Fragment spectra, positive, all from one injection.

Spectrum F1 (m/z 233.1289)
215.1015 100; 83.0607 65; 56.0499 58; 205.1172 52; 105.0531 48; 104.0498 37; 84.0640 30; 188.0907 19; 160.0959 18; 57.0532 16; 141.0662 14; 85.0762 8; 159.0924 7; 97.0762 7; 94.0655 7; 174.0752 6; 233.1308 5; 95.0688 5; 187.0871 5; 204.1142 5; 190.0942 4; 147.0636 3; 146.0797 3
Low-mass fragments fit 159.0924 C10H11N2+, 141.0662 C6H9N2O2+, 104.0498 C7H6N+, 97.0762 C5H9N2+, 94.0655 C6H8N+, 85.0762 C4H9N2+, 83.0607 C4H7N2+, 56.0499 C3H6N+. Observed at 536 s.

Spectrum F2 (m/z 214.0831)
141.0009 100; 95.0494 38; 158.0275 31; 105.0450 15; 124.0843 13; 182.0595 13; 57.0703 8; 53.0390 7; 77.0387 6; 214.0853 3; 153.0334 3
Low-mass fragments fit 105.0450 C6H5N2+, 95.0494 C6H7O+, 77.0387 C6H5+, 57.0703 C4H9+, 53.0390 C4H5+. Observed at 553 s.

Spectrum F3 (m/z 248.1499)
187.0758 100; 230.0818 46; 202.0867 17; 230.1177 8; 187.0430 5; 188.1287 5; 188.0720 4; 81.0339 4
Tentative composition C11H22NO5+. The call may need more than this one scan. Some main peaks are unassigned, so the spectrum may be mixed. Observed at 613 s.

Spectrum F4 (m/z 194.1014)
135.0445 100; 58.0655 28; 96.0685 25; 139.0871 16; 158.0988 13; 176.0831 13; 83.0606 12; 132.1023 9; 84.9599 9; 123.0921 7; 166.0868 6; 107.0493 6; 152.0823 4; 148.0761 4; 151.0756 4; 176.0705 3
Low-mass fragments fit 132.1023 C6H14NO2+, 83.0606 C4H7N2+, 58.0655 C3H8N+. Observed at 543 s.

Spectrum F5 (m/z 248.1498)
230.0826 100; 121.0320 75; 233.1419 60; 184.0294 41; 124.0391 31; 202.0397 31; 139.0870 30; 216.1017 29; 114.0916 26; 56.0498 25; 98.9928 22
Low-mass fragments fit 139.0870 C7H11N2O+, 114.0916 C6H12NO+, 56.0498 C3H6N+. Observed at 518 s.

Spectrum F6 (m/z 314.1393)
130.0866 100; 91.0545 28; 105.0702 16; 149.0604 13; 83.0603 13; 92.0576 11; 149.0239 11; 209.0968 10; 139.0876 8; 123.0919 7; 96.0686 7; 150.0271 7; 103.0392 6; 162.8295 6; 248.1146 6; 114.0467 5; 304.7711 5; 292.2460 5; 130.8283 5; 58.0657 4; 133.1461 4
Ion C18H20NO4+, likely [M+H]+ of C18H19NO4; structure open. Observed at 602 s.
Peaks: m/z 58.0657 C3H8N+; m/z 91.0545 C7H7+; m/z 103.0392 C4H7O3+; m/z 105.0702 C8H9+; m/z 130.0866 C6H12NO2+; m/z 149.0239 C8H5O3+; m/z 149.0604 C9H9O2+; m/z 209.0968 C15H13O+

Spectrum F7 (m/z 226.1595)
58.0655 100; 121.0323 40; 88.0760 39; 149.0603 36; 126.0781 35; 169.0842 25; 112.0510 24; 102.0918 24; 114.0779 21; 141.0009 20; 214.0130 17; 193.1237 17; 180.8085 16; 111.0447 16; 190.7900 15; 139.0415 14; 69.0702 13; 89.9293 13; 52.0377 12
Low-mass fragments fit 69.0702 C5H9+. Observed at 622 s.

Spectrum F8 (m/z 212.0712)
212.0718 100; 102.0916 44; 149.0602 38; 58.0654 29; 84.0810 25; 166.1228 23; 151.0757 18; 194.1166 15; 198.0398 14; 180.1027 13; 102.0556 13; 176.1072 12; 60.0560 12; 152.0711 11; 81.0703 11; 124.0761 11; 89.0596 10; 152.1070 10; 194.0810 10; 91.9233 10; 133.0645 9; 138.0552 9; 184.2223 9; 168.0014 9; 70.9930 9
Low-mass fragments fit 102.0556 C4H8NO2+, 89.0596 C4H9O2+, 58.0654 C3H8N+. Observed at 604 s.

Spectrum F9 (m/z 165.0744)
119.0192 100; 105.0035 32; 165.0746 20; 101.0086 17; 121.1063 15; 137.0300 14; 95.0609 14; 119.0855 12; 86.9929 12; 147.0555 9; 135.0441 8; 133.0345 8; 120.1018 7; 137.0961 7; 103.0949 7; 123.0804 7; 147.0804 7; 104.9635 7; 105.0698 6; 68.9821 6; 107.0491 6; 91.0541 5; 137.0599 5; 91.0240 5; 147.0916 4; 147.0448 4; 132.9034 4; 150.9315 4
Low-mass fragments fit 119.0855 C9H11+, 105.0698 C8H9+, 95.0609 C5H7N2+, 91.0541 C7H7+. Observed at 549 s.

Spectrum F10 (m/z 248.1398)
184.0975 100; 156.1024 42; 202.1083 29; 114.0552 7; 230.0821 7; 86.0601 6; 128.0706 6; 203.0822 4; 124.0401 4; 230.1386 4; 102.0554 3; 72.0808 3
Low-mass fragments fit 156.1024 C8H14NO2+, 128.0706 C6H10NO2+, 114.0552 C5H8NO2+, 86.0601 C4H8NO+. Observed at 496 s.

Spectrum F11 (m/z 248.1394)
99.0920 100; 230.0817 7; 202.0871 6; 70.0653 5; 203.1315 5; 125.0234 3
Tentative formulas, best first: C13H18N3O2+ (score 0.09, explains 57%). Low-mass fragments fit 99.0920 C5H11N2+. Observed at 580 s.

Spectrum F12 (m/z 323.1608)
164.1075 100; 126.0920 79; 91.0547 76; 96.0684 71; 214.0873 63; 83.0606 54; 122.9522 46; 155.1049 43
Tentative composition C16H23N2O5+. This scan alone may not settle the call. Observed at 570 s.
Peaks: m/z 83.0606 C4H7N2+; m/z 91.0547 C7H7+; m/z 126.0920 C7H12NO+; m/z 164.1075 C10H14NO+; m/z 214.0873 C13H12NO2+
Structure candidates for C16H22N2O5 [M+H]+, most likely first: CCC(C)C(NC(=O)OCc1ccccc1)C(=O)NCC(=O)O (0.10); other (0.90)

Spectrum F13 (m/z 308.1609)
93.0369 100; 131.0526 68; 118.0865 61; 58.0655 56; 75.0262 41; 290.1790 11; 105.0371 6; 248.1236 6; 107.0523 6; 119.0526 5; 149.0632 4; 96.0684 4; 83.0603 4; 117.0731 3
Low-mass fragments fit 118.0865 C5H12NO2+, 58.0655 C3H8N+. Observed at 573 s.

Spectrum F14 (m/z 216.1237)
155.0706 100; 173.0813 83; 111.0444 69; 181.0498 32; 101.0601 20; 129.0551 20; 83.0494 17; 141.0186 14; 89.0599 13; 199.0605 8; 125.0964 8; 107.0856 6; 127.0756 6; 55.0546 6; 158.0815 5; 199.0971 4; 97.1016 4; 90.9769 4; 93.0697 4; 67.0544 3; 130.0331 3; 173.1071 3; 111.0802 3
Ion C10H18NO4+, likely [M+NH4]+ of C10H14O4; structure open. Observed at 492 s.
Peaks: m/z 55.0546 C4H7+; m/z 83.0494 C5H7O+; m/z 89.0599 C4H9O2+; m/z 101.0601 C5H9O2+; m/z 107.0856 C8H11+; m/z 111.0444 C6H7O2+; m/z 125.0964 C8H13O+ loss of C2H5NO3; m/z 127.0756 C7H11O2+ loss of C3H7NO2; m/z 129.0551 C6H9O3+ loss of C4H9NO; m/z 155.0706 C8H11O3+ loss of C2H7NO; m/z 158.0815 C7H12NO3+ loss of C3H6O; m/z 173.0813 C8H13O4+ loss of C2H5N; m/z 199.0971 C10H15O4+ loss of NH3
Structure candidates for C10H14O4 [M+NH4]+, most likely first: bis(ethenyl) hexanedioate, C=COC(=O)CCCCC(=O)OC=C (0.31); other (0.69)

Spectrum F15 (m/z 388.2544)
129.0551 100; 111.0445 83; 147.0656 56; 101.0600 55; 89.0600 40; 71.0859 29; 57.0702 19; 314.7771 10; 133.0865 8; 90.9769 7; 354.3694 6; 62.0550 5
Likely magnesium adduct ion: MgC18H38NO6+. Observed at 591 s.

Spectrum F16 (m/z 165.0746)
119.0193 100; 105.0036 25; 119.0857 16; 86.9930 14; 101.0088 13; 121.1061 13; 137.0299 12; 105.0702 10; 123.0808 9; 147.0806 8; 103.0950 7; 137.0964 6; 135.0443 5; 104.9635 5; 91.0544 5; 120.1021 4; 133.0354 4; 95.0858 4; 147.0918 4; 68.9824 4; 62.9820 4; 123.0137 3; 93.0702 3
Low-mass fragments fit 119.0857 C9H11+, 105.0702 C8H9+. Observed at 595 s.

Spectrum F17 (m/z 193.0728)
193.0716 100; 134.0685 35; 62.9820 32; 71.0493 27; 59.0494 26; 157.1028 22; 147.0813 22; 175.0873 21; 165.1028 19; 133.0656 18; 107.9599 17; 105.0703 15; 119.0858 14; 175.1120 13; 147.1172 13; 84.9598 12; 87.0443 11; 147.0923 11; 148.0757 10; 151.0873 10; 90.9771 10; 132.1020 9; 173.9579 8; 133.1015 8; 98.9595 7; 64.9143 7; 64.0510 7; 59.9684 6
Low-mass fragments fit 132.1020 C6H14NO2+, 119.0858 C9H11+, 87.0443 C4H7O2+, 71.0493 C4H7O+, 59.0494 C3H7O+. Observed at 554 s.

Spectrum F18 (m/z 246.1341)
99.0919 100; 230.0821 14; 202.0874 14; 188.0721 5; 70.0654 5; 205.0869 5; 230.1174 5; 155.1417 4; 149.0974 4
Low-mass fragments fit 99.0919 C5H11N2+, 70.0654 C4H8N+. Observed at 583 s.

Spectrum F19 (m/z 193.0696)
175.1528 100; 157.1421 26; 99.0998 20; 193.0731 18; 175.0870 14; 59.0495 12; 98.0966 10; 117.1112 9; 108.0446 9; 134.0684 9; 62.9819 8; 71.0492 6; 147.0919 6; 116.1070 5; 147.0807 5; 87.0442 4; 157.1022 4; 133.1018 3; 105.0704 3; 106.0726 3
Low-mass fragments fit 71.0492 C4H7O+, 59.0495 C3H7O+. Observed at 502 s.

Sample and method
MS platform: Q Exactive
Preparation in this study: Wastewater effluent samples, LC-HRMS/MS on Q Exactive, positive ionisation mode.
Material: wastewater effluent
Method: positive mode LC-MS/MS Q Exactive
Study: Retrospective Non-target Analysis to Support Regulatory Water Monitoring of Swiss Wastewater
Keywords: wastewater, wastewater effluent
